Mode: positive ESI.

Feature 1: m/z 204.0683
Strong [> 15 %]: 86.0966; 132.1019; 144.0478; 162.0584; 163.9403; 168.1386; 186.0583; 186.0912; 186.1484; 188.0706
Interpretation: Best ion formula, uncertain: C8H14NO3S+. The call may need more than this one scan. Estimated probability 0.70. Retention time: 1.2 min.
Peaks: 186.0583 C8H12NO2S+ (H2O lost) | 162.0584 C6H12NO2S+ (C2H2O lost) | 144.0478 C6H10NOS+ (C2H4O2 lost) | 132.1019 C6H14NO2+ (C2OS lost) | 86.0966 C5H12N+

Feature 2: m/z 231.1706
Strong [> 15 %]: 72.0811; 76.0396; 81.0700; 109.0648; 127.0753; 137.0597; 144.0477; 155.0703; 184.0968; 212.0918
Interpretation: Best ion formula, uncertain: C11H23N2O3+. This scan alone may not settle the call. Some main peaks are unassigned, so the spectrum may be mixed. Retention time: 1.2 min.

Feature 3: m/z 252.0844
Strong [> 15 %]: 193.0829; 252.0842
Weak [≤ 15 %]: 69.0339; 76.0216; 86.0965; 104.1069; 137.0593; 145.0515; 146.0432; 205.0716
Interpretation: Best ion formula, uncertain: C10H15NNaO5+. Estimated probability 0.53. Retention time: 1.1 min.
Peaks: 252.0842 C10H15NNaO5+ precursor | 205.0716 C9H12NNaO3+• | 193.0829 C9H14NaO3+ (CHNO2 lost) | 146.0432 C3H9NNaO4+ | 145.0515 C9H7NO+• | 137.0593 C8H9O2+ | 86.0965 C5H12N+ | 69.0339 C4H5O+

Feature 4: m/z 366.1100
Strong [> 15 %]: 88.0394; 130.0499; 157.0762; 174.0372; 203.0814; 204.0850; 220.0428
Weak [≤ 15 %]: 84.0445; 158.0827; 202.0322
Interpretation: Best ion formula, uncertain: C16H20N3O5S+. Estimated probability 0.66. Retention time: 1.3 min.
Possible structures for C16H19N3O5S [M+H]+ (probability): CC(=O)NC(CSC(c1c[nH]c2ccccc12)C(N)C(=O)O)C(=O)O (in silico), p=0.17 | not listed, p=0.83
Peaks: 220.0428 C11H10NO2S+ | 203.0814 C11H11N2O2+ | 202.0322 C11H8NOS+ | 174.0372 C10H8NS+ | 157.0762 C10H9N2+ | 130.0499 C5H8NO3+ | 88.0394 C3H6NO2+ | 84.0445 C4H6NO+

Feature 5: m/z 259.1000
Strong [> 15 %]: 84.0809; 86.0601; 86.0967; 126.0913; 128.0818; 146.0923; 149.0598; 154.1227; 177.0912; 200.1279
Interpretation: Unassigned. Retention time: 1.6 min.

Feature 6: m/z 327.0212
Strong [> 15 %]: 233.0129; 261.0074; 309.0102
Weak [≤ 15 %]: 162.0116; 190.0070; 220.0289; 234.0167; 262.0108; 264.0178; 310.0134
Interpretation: [M+H]+ of C11H10N4O4S2; best candidate, uncertain: Hirudonucleodisulfide b, CSc1c(C(O)CO)sc2nc3[nH]c(=O)[nH]c(=O)c3nc12. Class: Pteridines and derivatives. Estimated probability 0.67. Retention time: 1.5 min.
Possible structures for C11H10N4O4S2 [M+H]+ (probability): Hirudonucleodisulfide b, CSc1c(C(O)CO)sc2nc3[nH]c(=O)[nH]c(=O)c3nc12, p=0.67 | not listed, p=0.33
Peaks: 309.0102 C11H9N4O3S2+ (H2O lost) | 233.0129 C9H5N4O2S+ (C2H6O2S lost) | 162.0116 C7H4N3S+

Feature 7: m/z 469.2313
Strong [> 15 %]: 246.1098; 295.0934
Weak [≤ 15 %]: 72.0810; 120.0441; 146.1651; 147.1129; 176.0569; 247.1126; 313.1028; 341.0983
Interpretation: Likely formula C12H17NO3 ([2M+Na]+, ion C24H34N2NaO6+). Class: Phenols. Another ion of the same compound would help confirm this. Estimated probability 0.90. Retention time: 1.5 min.
Peaks: 341.0983 C17H18NaO6+ | 313.1028 C16H18NaO5+ | 246.1098 C12H17NNaO3+ | 147.1129 C6H15N2O2+ | 120.0441 C7H6NO+

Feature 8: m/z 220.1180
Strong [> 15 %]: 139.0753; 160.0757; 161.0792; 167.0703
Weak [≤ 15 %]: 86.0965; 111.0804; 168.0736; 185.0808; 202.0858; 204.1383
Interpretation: Composition C9H18NO5+; not identified further. This scan alone may not settle the call. Some main peaks are unassigned, so the spectrum may be mixed. Retention time: 1.6 min.

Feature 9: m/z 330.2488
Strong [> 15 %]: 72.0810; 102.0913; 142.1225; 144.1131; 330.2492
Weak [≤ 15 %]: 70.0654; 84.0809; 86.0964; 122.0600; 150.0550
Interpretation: Best ion formula, uncertain: C15H32N5O3+. Estimated probability 0.75. Retention time: 1.5 min.
Peaks: 330.2492 C15H32N5O3+ precursor | 150.0550 C8H8NO2+ | 144.1131 C6H14N3O+ | 142.1225 C8H16NO+ | 122.0600 C7H8NO+ | 102.0913 C5H12NO+ | 86.0964 C5H12N+ | 84.0809 C5H10N+ | 72.0810 C4H10N+ | 70.0654 C4H8N+

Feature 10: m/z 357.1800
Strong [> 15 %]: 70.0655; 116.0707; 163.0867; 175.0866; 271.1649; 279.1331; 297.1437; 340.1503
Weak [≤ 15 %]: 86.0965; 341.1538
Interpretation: Precursor loses C6H6 to 279.1331. Small ions: 116.0707 C5H10NO2+, 86.0965 C5H12N+, 70.0655 C4H8N+. Retention time: 1.5 min.

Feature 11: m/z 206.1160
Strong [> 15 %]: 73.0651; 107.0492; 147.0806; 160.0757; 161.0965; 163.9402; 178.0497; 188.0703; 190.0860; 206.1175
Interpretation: Best ion formula, uncertain: C12H16NO2+. This scan alone may not settle the call. Estimated probability 0.58. Retention time: 1.3 min.
Peaks: 206.1175 C12H16NO2+ precursor | 190.0860 C11H12NO2+ (CH4 lost) | 161.0965 C11H13O+ (CH3NO lost) | 160.0757 C10H10NO+ (C2H6O lost) | 147.0806 C10H11O+ (C2H5NO lost) | 107.0492 C7H7O+ (C5H9NO lost) | 73.0651 C4H9O+

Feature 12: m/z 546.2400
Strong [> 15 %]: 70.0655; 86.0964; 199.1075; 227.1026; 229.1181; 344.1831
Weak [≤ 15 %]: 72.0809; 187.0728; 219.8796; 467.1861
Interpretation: Best ion formula, uncertain: C22H36N5O11+. The call may need more than this one scan. Estimated probability 0.59. Retention time: 1.2 min.
Possible structures for C22H35N5O11 [M+H]+ (probability): CC(C)C(NC(=O)C(N)CC(=O)O)C(=O)N1CCCC1C(=O)NC(CO)C(=O)NC(CCC(=O)O)C(=O)O (in silico), p=0.12 | not listed, p=0.88
Peaks: 229.1181 C10H17N2O4+ | 227.1026 C10H15N2O4+ | 199.1075 C9H15N2O3+ | 86.0964 C5H12N+ | 72.0809 C4H10N+ | 70.0655 C4H8N+

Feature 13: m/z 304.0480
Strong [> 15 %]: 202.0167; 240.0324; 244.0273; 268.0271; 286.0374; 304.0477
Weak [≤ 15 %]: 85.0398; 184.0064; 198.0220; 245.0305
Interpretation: Likely formula C11H13NO7S ([M+H]+, ion C11H14NO7S+). Estimated probability 0.88. Retention time: 1.1 min.
Peaks: 304.0477 C11H14NO7S+ precursor | 286.0374 C11H12NO6S+ (H2O lost) | 268.0271 C11H10NO5S+ (2 H2O lost) | 244.0273 C9H10NO5S+ (C2H4O2 lost) | 240.0324 C10H10NO4S+ (CH2O2 + H2O lost) | 202.0167 C7H8NO4S+ | 198.0220 C8H8NO3S+ | 184.0064 C7H6NO3S+

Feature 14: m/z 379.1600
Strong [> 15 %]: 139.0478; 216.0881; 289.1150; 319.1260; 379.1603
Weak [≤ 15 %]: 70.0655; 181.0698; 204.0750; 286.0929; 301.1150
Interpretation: Precursor loses C6H6 to 301.1150. Small ions: 70.0655 C4H8N+. Retention time: 1.6 min.

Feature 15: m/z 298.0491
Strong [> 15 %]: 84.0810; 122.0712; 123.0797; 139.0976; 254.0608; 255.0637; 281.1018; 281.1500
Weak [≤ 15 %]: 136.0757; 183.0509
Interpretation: Precursor loses CO2 to 254.0608. Small ions: 84.0810 C5H10N+. Ranked ion formulas (unconfirmed): C11H12N3O5S+ (66% of fragment height). Retention time: 1.1 min.

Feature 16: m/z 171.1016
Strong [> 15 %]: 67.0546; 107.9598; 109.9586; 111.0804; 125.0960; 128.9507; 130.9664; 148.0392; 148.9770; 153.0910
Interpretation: Composition C9H15O3+; not identified further. Some main peaks are unassigned, so the spectrum may be mixed. Retention time: 1.5 min.

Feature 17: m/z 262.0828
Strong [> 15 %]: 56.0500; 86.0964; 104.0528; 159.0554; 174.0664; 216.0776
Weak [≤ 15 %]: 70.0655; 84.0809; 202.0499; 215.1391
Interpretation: Precursor loses CH2O2 to 216.0776. Small ions: 86.0964 C5H12N+, 84.0809 C5H10N+, 70.0655 C4H8N+, 56.0500 C3H6N+. Retention time: 1.4 min.

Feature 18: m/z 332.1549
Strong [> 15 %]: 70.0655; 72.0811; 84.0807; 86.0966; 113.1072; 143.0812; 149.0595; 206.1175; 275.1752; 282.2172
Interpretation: Small ions: 143.0812 C6H11N2O2+, 113.1072 C6H13N2+, 86.0966 C5H12N+, 84.0807 C5H10N+, 72.0811 C4H10N+, 70.0655 C4H8N+. Retention time: 1.6 min.

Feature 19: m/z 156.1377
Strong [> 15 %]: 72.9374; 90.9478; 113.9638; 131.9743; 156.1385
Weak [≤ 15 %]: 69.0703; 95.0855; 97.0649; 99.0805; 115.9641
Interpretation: Best ion formula, uncertain: C9H18NO+. Some main peaks are unassigned, so the spectrum may be mixed. Retention time: 1.4 min.

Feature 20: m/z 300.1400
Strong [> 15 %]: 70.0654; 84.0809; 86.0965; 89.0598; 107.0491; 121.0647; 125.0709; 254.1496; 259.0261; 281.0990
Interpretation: Small ions: 89.0598 C4H9O2+, 86.0965 C5H12N+, 84.0809 C5H10N+, 70.0654 C4H8N+. Retention time: 1.5 min.

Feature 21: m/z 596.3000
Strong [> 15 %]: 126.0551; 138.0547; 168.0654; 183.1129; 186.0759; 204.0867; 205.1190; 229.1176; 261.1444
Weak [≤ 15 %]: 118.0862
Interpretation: Small ions: 118.0862 C5H12NO2+. Retention time: 1.1 min.

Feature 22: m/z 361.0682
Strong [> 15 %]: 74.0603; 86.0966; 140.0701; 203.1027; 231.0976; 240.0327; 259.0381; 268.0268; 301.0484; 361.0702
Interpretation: Precursor loses C2H4O2 to 301.0484. Small ions: 86.0966 C5H12N+, 74.0603 C3H8NO+. Ranked ion formulas (unconfirmed): C13H17N2O8S+ (97% of fragment height). Retention time: 1.1 min.

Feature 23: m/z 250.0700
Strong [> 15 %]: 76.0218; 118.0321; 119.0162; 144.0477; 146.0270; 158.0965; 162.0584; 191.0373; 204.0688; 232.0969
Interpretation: Unassigned. Retention time: 1.2 min.

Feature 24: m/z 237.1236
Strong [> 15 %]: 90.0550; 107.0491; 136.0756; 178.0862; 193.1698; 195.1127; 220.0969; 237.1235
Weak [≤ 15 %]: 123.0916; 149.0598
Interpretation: Composition C12H17N2O3+; not identified further. This scan alone may not settle the call. Estimated probability 0.94. Retention time: 1.6 min.
Peaks: 237.1235 C12H17N2O3+ precursor | 220.0969 C12H14NO3+ (NH3 lost) | 195.1127 C10H15N2O2+ (C2H2O lost) | 178.0862 C10H12NO2+ (C2H5NO lost) | 149.0598 C9H9O2+ (C3H8N2O lost) | 136.0756 C8H10NO+ | 123.0916 C7H11N2+ | 107.0491 C7H7O+ | 90.0550 C3H8NO2+

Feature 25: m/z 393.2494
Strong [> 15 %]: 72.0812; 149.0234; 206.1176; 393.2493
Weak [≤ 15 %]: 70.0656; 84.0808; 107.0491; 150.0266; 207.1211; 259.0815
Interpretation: Small ions: 84.0808 C5H10N+, 72.0812 C4H10N+, 70.0656 C4H8N+. Ranked ion formulas (unconfirmed): C20H33N4O4+ (78% of fragment height). Retention time: 1.2 min.

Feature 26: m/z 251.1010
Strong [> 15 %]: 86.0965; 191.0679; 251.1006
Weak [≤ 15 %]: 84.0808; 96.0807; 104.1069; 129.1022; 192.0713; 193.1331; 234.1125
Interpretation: Small ions: 104.1069 C5H14NO+, 96.0807 C6H10N+, 86.0965 C5H12N+, 84.0808 C5H10N+. Retention time: 1.6 min.

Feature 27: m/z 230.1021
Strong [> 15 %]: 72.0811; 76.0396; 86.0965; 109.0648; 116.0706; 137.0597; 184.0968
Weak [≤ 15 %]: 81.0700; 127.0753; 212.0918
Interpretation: Tentatively the lipid FA 8:2;O2 amide of glycine (C10H15NO5, [M+H]+). Estimated probability 0.62. Retention time: 1.1 min.
Peaks: 212.0918 C10H14NO4+ (H2O lost) | 184.0968 C9H14NO3+ (CH2O2 lost) | 137.0597 C8H9O2+ (C2H7NO3 lost) | 127.0753 C7H11O2+ | 116.0706 C5H10NO2+ | 109.0648 C7H9O+ | 86.0965 C5H12N+ | 81.0700 C6H9+ | 76.0396 C2H6NO2+ | 72.0811 C4H10N+

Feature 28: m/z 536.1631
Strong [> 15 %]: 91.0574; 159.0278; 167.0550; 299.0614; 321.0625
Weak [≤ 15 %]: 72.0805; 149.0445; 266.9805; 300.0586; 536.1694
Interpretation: Likely siloxane background ion. This scan alone may not settle the call. Estimated probability 0.93. Retention time: 1.2 min.

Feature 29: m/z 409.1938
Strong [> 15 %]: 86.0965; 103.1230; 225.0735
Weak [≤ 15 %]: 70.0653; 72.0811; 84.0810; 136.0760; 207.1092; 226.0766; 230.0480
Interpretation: Small ions: 103.1230 C5H15N2+, 86.0965 C5H12N+, 72.0811 C4H10N+. Retention time: 1.6 min.

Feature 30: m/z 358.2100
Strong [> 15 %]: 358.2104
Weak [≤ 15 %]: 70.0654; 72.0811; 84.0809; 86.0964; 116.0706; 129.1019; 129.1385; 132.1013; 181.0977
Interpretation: Best ion formula, uncertain: C15H28N5O5+. The call may need more than this one scan. Estimated probability 0.58. Retention time: 1.2 min.
Peaks: 358.2104 C15H28N5O5+ precursor | 181.0977 C9H13N2O2+ | 132.1013 C6H14NO2+ | 129.1385 C7H17N2+ | 129.1019 C6H13N2O+ | 116.0706 C5H10NO2+ | 86.0964 C5H12N+ | 84.0809 C5H10N+ | 72.0811 C4H10N+ | 70.0654 C4H8N+

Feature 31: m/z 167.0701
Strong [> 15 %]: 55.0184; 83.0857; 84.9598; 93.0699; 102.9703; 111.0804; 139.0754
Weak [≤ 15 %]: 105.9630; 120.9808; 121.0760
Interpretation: Composition C9H11O3+; not identified further. Estimated probability 0.99. Retention time: 1.6 min.
Peaks: 139.0754 C8H11O2+ (CO lost) | 111.0804 C7H11O+ (C2O2 lost) | 93.0699 C7H9+ (C2H2O3 lost) | 83.0857 C6H11+ (C3O3 lost) | 55.0184 C3H3O+

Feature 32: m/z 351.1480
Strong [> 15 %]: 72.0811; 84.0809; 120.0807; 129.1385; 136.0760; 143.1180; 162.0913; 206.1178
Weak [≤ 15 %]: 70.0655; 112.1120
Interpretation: Small ions: 129.1385 C7H17N2+, 120.0807 C8H10N+, 112.1120 C7H14N+, 84.0809 C5H10N+, 72.0811 C4H10N+, 70.0655 C4H8N+. Ranked ion formulas (unconfirmed): C16H23N4O3S+ (96% of fragment height). Retention time: 1.2 min.

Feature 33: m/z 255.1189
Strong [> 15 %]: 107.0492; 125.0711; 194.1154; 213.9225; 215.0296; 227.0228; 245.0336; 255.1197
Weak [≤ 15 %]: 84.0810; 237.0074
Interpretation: Not annotated. Retention time: 1.5 min.

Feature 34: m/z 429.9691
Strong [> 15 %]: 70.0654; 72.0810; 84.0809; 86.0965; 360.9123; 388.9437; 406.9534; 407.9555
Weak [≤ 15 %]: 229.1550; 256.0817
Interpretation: Small ions: 86.0965 C5H12N+, 84.0809 C5H10N+, 72.0810 C4H10N+, 70.0654 C4H8N+. Retention time: 1.5 min.

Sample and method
Source: Rattus norvegicus
Mass spectrometer: Q Exactive
Study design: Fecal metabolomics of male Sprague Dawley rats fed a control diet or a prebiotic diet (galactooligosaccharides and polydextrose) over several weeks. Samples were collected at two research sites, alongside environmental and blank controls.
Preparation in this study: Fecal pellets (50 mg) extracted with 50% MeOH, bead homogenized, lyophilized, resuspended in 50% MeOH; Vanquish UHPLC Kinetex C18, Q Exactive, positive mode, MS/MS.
Sample metadata: material: feces
Data set: ONR RatStudy
